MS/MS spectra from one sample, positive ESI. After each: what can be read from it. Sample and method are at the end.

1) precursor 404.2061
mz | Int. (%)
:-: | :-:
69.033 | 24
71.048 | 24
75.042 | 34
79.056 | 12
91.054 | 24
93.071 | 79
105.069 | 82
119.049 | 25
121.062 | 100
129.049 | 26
Ion C22H30NO6+, likely [M+NH4]+ of C22H26O6; structure open. RT = 1452 s.
Chance of each structure for C22H26O6 [M+NH4]+: Cc1ccc(C2OC3COC(c4ccc(C)cc4)OC3C(C(O)CO)O2)cc1, p=46%; Cc1ccc(C2OCC(C(O)C(O)C3COC(c4ccc(C)cc4)O3)O2)cc1, p=8%; Cc1ccccc1C1OC2COC(c3ccccc3C)OC2C(C(O)CO)O1, p=5%; Cc1ccc(C2OCC(C3OC(c4ccc(C)cc4)OC3C(O)CO)O2)cc1, p=5%; something else, p=36%
Peak assignments: 119.049: C8H7O+; 105.069: C8H9+; 93.071: C7H9+; 91.054: C7H7+; 71.048: C4H7O+; 69.033: C4H5O+

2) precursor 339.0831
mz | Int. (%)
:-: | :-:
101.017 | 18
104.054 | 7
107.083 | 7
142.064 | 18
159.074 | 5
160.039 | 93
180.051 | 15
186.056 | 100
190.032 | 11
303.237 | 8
Tentatively Pyochelin Methyl Ester, COC(=O)C1CSC(C2CSC(c3ccccc3O)=N2)N1C or a related isomer (C15H18N2O3S2, [M+H]+). This scan alone may not settle the call. RT = 1471 s.
Chance of each structure for C15H18N2O3S2 [M+H]+: Pyochelin Methyl Ester, COC(=O)C1CSC(C2CSC(c3ccccc3O)=N2)N1C, p=19%; Thiazostatin B, CN1C(C2CSC(c3ccccc3O)=N2)SCC1(C)C(=O)O, p=12%; something else, p=69%
Peak assignments: 190.032: C10H8NOS+ loss of C5H11NO2S; 180.051: C6H14NOS2+ loss of C9H5NO2; 160.039: C9H6NO2+ loss of C6H13NOS2; 142.064: C10H8N+ loss of C5H11NO3S2; 107.083: C3H11N2O2+; 104.054: C4H10NS+; 101.017: C3H5N2S+

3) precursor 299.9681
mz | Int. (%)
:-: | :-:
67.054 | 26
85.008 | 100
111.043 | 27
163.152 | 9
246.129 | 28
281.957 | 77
Ranked ion formulas (unconfirmed): C6H8NO9P2+ 0.15. Neutral losses: H2O to 281.957. RT = 1479 s

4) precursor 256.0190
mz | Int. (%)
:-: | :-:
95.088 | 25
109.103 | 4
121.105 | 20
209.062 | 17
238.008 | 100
Ranked ion formulas (unconfirmed): C8H6N3O7+ 0.53; C6H11NO8P+ 0.18. If right, neutral C8H5N3O7, [M+H]+. Neutral losses: H2O to 238.008. RT = 1481 s

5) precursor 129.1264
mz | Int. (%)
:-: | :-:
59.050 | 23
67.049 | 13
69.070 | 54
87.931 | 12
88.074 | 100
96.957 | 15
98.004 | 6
The ion is C8H17O+. This scan alone may not settle the call. Some main peaks are unassigned, so the spectrum may be mixed. RT = 1483 s

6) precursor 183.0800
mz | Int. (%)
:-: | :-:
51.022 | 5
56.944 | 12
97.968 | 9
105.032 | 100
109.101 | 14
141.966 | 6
[M+H]+ of C13H10O; best candidate, uncertain: Benzophenone, O=C(c1ccccc1)c1ccccc1. Likely class: Benzene and substituted derivatives. RT = 1491 s.
Chance of each structure for C13H10O [M+H]+: Benzophenone, O=C(c1ccccc1)c1ccccc1, p=69%; 1-phenylhepta-2,4-diyn-1-one, CCC#CC#CC(=O)c1ccccc1, p=6%; 2-cyclopenta-2,4-dien-1-ylidene-1-phenylethanone, O=C(C=C1C=CC=C1)c1ccccc1, p=5%; C=C1C=CC=C1C(=O)c1ccccc1 (in silico), p=3%; something else, p=17%
Peak assignments: 105.032: C7H5O+ loss of C6H6; 51.022: C4H3+ loss of C9H8O

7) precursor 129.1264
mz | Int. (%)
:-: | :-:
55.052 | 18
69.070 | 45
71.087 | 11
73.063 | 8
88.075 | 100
The ion is C8H17O+. This scan alone may not settle the call. Some main peaks are unassigned, so the spectrum may be mixed. RT = 1495 s

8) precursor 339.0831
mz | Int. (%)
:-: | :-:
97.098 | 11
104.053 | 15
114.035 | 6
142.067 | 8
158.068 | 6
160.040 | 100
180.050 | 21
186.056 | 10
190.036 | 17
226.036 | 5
Likely Pyochelin Methyl Ester, COC(=O)C1CSC(C2CSC(c3ccccc3O)=N2)N1C or a close isomer (C15H18N2O3S2, [M+H]+). This scan alone may not settle the call. RT = 1498 s.
Chance of each structure for C15H18N2O3S2 [M+H]+: Pyochelin Methyl Ester, COC(=O)C1CSC(C2CSC(c3ccccc3O)=N2)N1C, p=24%; Thiazostatin B, CN1C(C2CSC(c3ccccc3O)=N2)SCC1(C)C(=O)O, p=16%; something else, p=60%
Peak assignments: 226.036: C10H12NOS2+ loss of C5H7NO2; 190.036: C7H12NOS2+ loss of C8H7NO2; 180.050: C6H14NOS2+ loss of C9H5NO2; 160.040: C9H6NO2+ loss of C6H13NOS2; 142.067: C7H12NS+ loss of C8H7NO3S; 104.053: C4H10NS+

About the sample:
Species: Streptomyces sp.
Mass spectrometer: 6530A Q-TOF LC/MS
Run details: strain: KL109B; latitude and longitude as deposited: 18.06 N, 89.48 W
Study: Mexican Actinobacterial Isolates
Keywords: Streptomyces, Nocardia, Natural products
